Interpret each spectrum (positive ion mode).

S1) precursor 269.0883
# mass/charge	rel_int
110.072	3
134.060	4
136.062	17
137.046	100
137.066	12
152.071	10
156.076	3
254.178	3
Likely Inosine, O=c1nc[nH]c2c1ncn2C1OC(CO)C(O)C1O (C10H12N4O5, [M+H]+). Likely class: Purine nucleosides. It comes off at 3.5 min.
Ranked candidates for C10H12N4O5 [M+H]+: Inosine, O=c1nc[nH]c2c1ncn2C1OC(CO)C(O)C1O, p=0.76; Allopurinol riboside, OCC1OC(n2ncc3c(O)ncnc32)C(O)C1O, p=0.12; not listed, p=0.12
Peak assignments: 137.046 C5H5N4O+ (piece *n1cnc2c(=O)nc[nH]c21); 152.071 C8H10NO2+

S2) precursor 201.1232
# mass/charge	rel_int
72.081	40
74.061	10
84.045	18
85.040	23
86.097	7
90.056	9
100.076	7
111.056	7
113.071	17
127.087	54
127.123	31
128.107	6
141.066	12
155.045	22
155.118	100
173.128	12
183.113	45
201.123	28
Tentatively 3-[(1R)-1-hydroxyethyl]-6-propan-2-ylpiperazine-2,5-dione, CC(C)C1NC(=O)C(C(C)O)NC1=O or a related isomer (C9H16N2O3, [M+H]+). It comes off at 3.6 min.
Ranked candidates for C9H16N2O3 [M+H]+: 3-[(1R)-1-hydroxyethyl]-6-propan-2-ylpiperazine-2,5-dione, CC(C)C1NC(=O)C(C(C)O)NC1=O, p=0.41; not listed, p=0.59
Peak assignments: 72.081 C4H10N+; 74.061 C3H8NO+; 84.045 C4H6NO+; 85.040 C3H5N2O+; 86.097 C5H12N+; 90.056 C3H8NO2+; 100.076 C5H10NO+; 111.056 C5H7N2O+ (loss of C4H10O2); 113.071 C5H9N2O+ (loss of C4H8O2); 127.087 C6H11N2O+ (loss of C3H6O2); 127.123 C7H15N2+ (loss of C2H2O3); 128.107 C7H14NO+ (loss of C2H3NO2); 141.066 C6H9N2O2+ (loss of C3H8O); 155.118 C8H15N2O+ (loss of CH2O2); 173.128 C8H17N2O2+ (loss of CO); 183.113 C9H15N2O2+ (loss of H2O); 201.123 C9H17N2O3+ (precursor)

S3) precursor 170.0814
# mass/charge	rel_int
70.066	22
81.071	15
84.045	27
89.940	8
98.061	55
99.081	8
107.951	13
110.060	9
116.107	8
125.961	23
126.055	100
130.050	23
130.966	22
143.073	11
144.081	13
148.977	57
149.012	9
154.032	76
Best ion formula, uncertain: C8H12NO3+. It comes off at 3.4 min.
Peak assignments: 70.066 C4H8N+; 81.071 C6H9+ (loss of C2H3NO3); 84.045 C4H6NO+ (loss of C4H6O2); 98.061 C5H8NO+ (loss of C3H4O2); 99.081 C6H11O+ (loss of C2HNO2); 110.060 C6H8NO+ (loss of C2H4O2); 126.055 C6H8NO2+ (loss of C2H4O); 130.050 C5H8NO3+ (loss of C3H4)

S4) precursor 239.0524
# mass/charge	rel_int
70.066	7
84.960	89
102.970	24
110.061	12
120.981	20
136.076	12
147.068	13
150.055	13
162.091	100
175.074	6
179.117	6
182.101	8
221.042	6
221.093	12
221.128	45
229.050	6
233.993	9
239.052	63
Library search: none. No confident formula. It comes off at 3.4 min.

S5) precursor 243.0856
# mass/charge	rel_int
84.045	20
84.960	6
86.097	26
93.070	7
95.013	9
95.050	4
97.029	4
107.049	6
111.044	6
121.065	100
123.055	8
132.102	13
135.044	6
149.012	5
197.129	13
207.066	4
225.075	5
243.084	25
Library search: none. No confident formula. Small ions: 123.055 C6H7N2O+, 121.065 C8H9O+, 111.044 C6H7O2+, 107.049 C7H7O+, 95.013 C5H3O2+, 93.070 C7H9+, 84.045 C4H6NO+. Often a marker: 84.045 (glutamate or glutamine fragment); isomers are possible. It comes off at 3.3 min.

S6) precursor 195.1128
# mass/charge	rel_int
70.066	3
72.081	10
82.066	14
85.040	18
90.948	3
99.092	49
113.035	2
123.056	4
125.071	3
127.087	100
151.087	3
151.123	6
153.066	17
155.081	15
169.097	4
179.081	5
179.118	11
Best ion formula, uncertain: C10H15N2O2+. It comes off at 3.4 min.
Peak assignments: 72.081 C4H10N+; 82.066 C5H8N+; 85.040 C3H5N2O+; 99.092 C5H11N2+ (loss of C5H4O2); 127.087 C6H11N2O+ (loss of C4H4O); 151.123 C9H15N2+ (loss of CO2); 153.066 C7H9N2O2+ (loss of C3H6); 155.081 C7H11N2O2+ (loss of C3H4); 169.097 C8H13N2O2+ (loss of C2H2); 179.081 C9H11N2O2+ (loss of CH4)

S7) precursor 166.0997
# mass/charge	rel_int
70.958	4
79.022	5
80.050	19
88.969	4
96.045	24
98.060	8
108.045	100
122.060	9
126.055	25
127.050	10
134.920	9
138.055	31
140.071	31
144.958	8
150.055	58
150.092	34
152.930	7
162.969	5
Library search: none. No confident formula. Small ions: 122.060 C7H8NO+, 108.045 C6H6NO+, 98.060 C5H8NO+, 96.045 C5H6NO+, 80.050 C5H6N+. It comes off at 3.4 min.

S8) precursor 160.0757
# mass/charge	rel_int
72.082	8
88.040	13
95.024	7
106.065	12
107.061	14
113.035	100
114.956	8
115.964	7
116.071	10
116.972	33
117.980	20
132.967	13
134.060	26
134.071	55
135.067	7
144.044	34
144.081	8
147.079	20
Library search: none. No confident formula. Small ions: 144.081 C10H10N+, 106.065 C7H8N+. It comes off at 3.4 min.

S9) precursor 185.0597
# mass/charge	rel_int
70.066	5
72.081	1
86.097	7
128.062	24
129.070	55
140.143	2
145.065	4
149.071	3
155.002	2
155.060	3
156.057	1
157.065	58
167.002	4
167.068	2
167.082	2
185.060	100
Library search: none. No confident formula. Mass differences fit CO to 157.065. Small ions: 145.065 C10H9O+, 129.070 C10H9+, 70.066 C4H8N+. It comes off at 3.5 min.

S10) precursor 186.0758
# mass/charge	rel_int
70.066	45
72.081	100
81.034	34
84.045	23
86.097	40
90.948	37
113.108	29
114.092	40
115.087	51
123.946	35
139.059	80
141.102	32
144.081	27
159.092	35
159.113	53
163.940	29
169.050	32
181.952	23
The ion is C8H12NO4+. This scan alone may not settle the call. Some main peaks are unassigned, so the spectrum may be mixed. It comes off at 3.2 min.

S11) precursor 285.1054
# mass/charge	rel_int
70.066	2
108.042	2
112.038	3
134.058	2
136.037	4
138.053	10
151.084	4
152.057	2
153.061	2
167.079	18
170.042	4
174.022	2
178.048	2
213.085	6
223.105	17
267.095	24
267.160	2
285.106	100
C10H18N2NaO6+; most likely C10H18N2O6 as [M+Na]+. No structure assigned. Likely class: Carboxylic acids and derivatives. It comes off at 3.1 min.
Peak assignments: 70.066 C4H8N+; 108.042 C4H7NNaO+; 134.058 C6H9NNaO+; 136.037 C5H7NNaO2+; 138.053 C5H9NNaO2+; 151.084 C6H12N2NaO+; 167.079 C6H12N2NaO2+; 170.042 C5H9NNaO4+; 178.048 C7H9NNaO3+; 213.085 C7H14N2NaO4+ (loss of C3H4O2); 223.105 C9H16N2NaO3+ (loss of CH2O3); 267.095 C10H16N2NaO5+ (loss of H2O); 285.106 C10H18N2NaO6+ (precursor)

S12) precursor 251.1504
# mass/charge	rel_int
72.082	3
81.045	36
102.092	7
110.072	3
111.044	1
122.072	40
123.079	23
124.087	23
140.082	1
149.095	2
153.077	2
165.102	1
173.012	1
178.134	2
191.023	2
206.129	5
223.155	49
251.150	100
C12H19N4O2+; most likely C12H18N4O2 as [M+H]+. No structure assigned. Likely class: Diazines. It comes off at 3.5 min.
Ranked candidates for C12H18N4O2 [M+H]+: CC(=CCCO)N(C=O)Cc1cnc(C)nc1N, p=0.19; CCC(=O)C(C)N(C=O)Cc1cnc(C)nc1N (in silico), p=0.09; not listed, p=0.72
Peak assignments: 72.082 C4H10N+; 81.045 C4H5N2+; 102.092 C5H12NO+; 110.072 C5H8N3+; 122.072 C6H8N3+; 123.079 C6H9N3+•; 124.087 C6H10N3+; 153.077 C6H9N4O+ (loss of C6H10O); 178.134 C10H16N3+ (loss of C2H3NO2); 206.129 C11H16N3O+ (loss of CH3NO); 223.155 C11H19N4O+ (loss of CO); 251.150 C12H19N4O2+ (precursor)

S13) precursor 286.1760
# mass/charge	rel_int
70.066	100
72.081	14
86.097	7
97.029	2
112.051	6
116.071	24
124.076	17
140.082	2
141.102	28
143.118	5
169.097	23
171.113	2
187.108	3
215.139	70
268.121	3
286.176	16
Tentatively Ala-Pro-Val, CC(N)C(=O)N1CCCC1C(=O)NC(C(=O)O)C(C)C or a related isomer (C13H23N3O4, [M+H]+). It comes off at 3.2 min.
Ranked candidates for C13H23N3O4 [M+H]+: Ala-Pro-Val, CC(N)C(=O)N1CCCC1C(=O)NC(C(=O)O)C(C)C, p=0.64; not listed, p=0.36
Peak assignments: 70.066 C4H8N+; 72.081 C4H10N+; 86.097 C5H12N+; 112.051 C4H6N3O+; 116.071 C5H10NO2+; 124.076 C7H10NO+; 141.102 C7H13N2O+; 143.118 C7H15N2O+; 169.097 C8H13N2O2+; 215.139 C10H19N2O3+ (loss of C3H5NO); 286.176 C13H24N3O4+ (precursor)

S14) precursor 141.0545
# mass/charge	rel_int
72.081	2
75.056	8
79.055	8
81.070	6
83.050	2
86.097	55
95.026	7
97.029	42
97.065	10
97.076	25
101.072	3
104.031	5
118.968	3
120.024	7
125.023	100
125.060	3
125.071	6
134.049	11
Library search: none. No confident formula. Mass differences fit CO2 to 97.065. Small ions: 125.023 C6H5O3+, 97.065 C6H9O+, 97.029 C5H5O2+, 81.070 C6H9+, 79.055 C6H7+, 75.056 C2H7N2O+. It comes off at 3.1 min.

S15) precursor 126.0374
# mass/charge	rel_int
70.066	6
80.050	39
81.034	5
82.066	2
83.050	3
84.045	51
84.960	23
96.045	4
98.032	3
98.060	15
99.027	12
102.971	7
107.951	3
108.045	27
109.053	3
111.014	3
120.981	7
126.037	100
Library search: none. No confident formula. Mass differences fit HCN to 99.027. Small ions: 80.050 C5H6N+. It comes off at 3.5 min.

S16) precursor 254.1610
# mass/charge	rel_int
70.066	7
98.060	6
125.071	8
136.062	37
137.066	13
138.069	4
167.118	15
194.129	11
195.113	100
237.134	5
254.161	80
Tentatively Verpacamide A, NC(N)=NCCCC1NC(=O)C2CCCN2C1=O or a related isomer (C11H19N5O2, [M+H]+). Likely class: Carboxylic acids and derivatives. It comes off at 3.1 min.
Ranked candidates for C11H19N5O2 [M+H]+: Verpacamide A, NC(N)=NCCCC1NC(=O)C2CCCN2C1=O, p=0.64; not listed, p=0.36
Peak assignments: 70.066 C4H8N+; 98.060 C5H8NO+; 125.071 C6H9N2O+; 136.062 C5H6N5+; 167.118 C9H15N2O+ (loss of C2H5N3O); 194.129 C10H16N3O+ (loss of CH4N2O); 195.113 C10H15N2O2+ (loss of CH5N3); 237.134 C11H17N4O2+ (loss of NH3); 254.161 C11H20N5O2+ (precursor)

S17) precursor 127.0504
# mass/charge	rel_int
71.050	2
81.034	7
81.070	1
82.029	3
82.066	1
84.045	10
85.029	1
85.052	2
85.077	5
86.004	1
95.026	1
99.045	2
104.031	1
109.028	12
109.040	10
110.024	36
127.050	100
Likely Thymine, Cc1cnc(O)nc1O (C5H6N2O2, [M+H]+). Likely class: Diazines. It comes off at 3.1 min.
Ranked candidates for C5H6N2O2 [M+H]+: Thymine, Cc1cnc(O)nc1O, p=0.87; not listed, p=0.13
Peak assignments: 71.050 C4H7O+ (loss of CN2O); 82.029 C4H4NO+ (loss of CH3NO); 84.045 C4H6NO+ (loss of HNCO); 109.040 C5H5N2O+ (loss of H2O); 110.024 C5H4NO2+ (loss of NH3); 127.050 C5H7N2O2+ (precursor)

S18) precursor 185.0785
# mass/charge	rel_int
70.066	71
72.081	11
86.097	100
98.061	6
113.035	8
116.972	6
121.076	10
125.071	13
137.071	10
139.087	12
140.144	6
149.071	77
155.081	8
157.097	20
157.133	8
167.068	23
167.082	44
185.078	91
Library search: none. No confident formula. Mass differences fit H2O to 167.068. Small ions: 155.081 C7H11N2O2+, 139.087 C7H11N2O+, 125.071 C6H9N2O+, 121.076 C7H9N2+, 113.035 C4H5N2O2+. It comes off at 3.2 min.

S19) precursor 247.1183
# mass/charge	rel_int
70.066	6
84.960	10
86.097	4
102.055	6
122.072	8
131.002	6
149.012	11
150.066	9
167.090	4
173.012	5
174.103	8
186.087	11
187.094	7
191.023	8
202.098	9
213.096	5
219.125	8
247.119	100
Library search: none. No confident formula. Mass differences fit CO to 219.125, CH3NO to 202.098. Small ions: 174.103 C10H12N3+, 122.072 C6H8N3+, 102.055 C4H8NO2+, 86.097 C5H12N+. Often a marker: 86.097 (leucine or isoleucine immonium); isomers are possible. It comes off at 3.3 min.

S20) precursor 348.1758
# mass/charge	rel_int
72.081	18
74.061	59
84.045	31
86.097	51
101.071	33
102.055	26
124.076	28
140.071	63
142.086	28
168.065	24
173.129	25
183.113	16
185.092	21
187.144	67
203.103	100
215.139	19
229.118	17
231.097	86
C14H26N3O7+; most likely C14H25N3O7 as [M+H]+. No structure assigned. It comes off at 3.3 min.
Ranked candidates for C14H25N3O7 [M+H]+: Thr-Glu-Val, CC(C)C(NC(=O)C(CCC(=O)O)NC(=O)C(N)C(C)O)C(=O)O, p=0.16; Ile-Asp-Thr, CCC(C)C(N)C(=O)NC(CC(=O)O)C(=O)NC(C(=O)O)C(C)O, p=0.03; not listed, p=0.81
Peak assignments: 72.081 C4H10N+; 74.061 C3H8NO+; 84.045 C4H6NO+; 86.097 C5H12N+; 101.071 C4H9N2O+; 102.055 C4H8NO2+; 124.076 C7H10NO+; 140.071 C7H10NO2+; 142.086 C7H12NO2+; 168.065 C8H10NO3+; 173.129 C8H17N2O2+; 183.113 C9H15N2O2+; 185.092 C8H13N2O3+; 187.144 C9H19N2O2+; 203.103 C8H15N2O4+; 215.139 C10H19N2O3+; 229.118 C10H17N2O4+; 231.097 C9H15N2O5+

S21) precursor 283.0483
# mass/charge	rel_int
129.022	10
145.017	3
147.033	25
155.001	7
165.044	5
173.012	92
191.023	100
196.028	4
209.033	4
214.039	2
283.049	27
Probably not a sample metabolite as such: calcium adduct ion, CaC11H15O6+. It comes off at 3.5 min.

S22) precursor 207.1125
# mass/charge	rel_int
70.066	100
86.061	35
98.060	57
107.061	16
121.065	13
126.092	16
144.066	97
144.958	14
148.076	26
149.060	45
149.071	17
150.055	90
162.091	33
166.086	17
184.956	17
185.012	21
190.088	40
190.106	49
Best ion formula, uncertain: C11H15N2O2+. It comes off at 3.4 min.
Peak assignments: 70.066 C4H8N+; 86.061 C4H8NO+; 98.060 C5H8NO+; 107.061 C6H7N2+; 121.065 C8H9O+ (loss of C3H6N2O); 126.092 C7H12NO+ (loss of C4H3NO); 148.076 C9H10NO+ (loss of C2H5NO); 149.060 C9H9O2+ (loss of C2H6N2); 149.071 C8H9N2O+ (loss of C3H6O); 150.055 C8H8NO2+ (loss of C3H7N); 162.091 C10H12NO+ (loss of CH3NO); 166.086 C9H12NO2+ (loss of C2H3N)

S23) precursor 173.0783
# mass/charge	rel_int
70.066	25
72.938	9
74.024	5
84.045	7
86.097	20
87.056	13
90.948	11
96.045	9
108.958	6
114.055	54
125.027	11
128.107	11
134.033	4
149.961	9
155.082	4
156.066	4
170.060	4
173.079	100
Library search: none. No confident formula. Small ions: 114.055 C5H8NO2+, 96.045 C5H6NO+. It comes off at 3.1 min.

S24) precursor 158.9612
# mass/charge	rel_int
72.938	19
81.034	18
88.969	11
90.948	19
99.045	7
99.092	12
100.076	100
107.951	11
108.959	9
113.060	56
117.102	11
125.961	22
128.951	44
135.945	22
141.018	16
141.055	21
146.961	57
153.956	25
Reads as inorganic or metal-containing ion. This scan alone may not settle the call. It comes off at 3.3 min.

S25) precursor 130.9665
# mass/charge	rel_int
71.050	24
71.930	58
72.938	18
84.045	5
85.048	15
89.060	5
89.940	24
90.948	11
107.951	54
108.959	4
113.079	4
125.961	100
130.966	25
Reads as inorganic or metal-containing ion. It comes off at 3.2 min.

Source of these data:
Species: Streptomyces sp. 11-1-2
Mass spectrometer: Q Exactive
Genotype: wild type
Material: agar culture ethyl acetate extract
Medium: modified maltose-yeast extract-malt extract agar
Time: 14 days
Strain: 11-1-2
Title: Metabolomics of plant pathogen Streptomyces sp. 11-1-2
Keywords: Streptomyces, Phytotoxin, Plant pathogen, metabolomics
